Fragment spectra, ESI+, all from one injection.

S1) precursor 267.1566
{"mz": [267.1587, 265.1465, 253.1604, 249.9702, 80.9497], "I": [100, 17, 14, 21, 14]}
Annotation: Tentative composition C13H24NaO4+. A better scan would help confirm this. Eluted at 580 s.

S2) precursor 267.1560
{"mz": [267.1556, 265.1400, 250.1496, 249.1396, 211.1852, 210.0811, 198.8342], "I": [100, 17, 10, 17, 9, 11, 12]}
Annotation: Tentative composition C13H24NaO4+. A better scan would help confirm this. Eluted at 584 s.

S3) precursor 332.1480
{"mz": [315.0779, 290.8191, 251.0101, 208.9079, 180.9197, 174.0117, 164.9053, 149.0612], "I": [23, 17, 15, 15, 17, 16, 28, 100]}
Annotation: Candidate ion formulas, none certain: C18H22NO5+ 0.23. Eluted at 591 s.

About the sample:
Study organism: Homo sapiens
MS platform: maXis
Preparation in this study: Swabs extracted in 50:50 ethanol-water, dried and resuspended with internal standards; UPLC C18 reverse phase, Maxis Impact II QTOF, positive ESI, data-dependent MS/MS.
Material: shirt swab
Method: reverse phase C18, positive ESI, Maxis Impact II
Time: Week 11
Project: Lululemon clothes study
Repository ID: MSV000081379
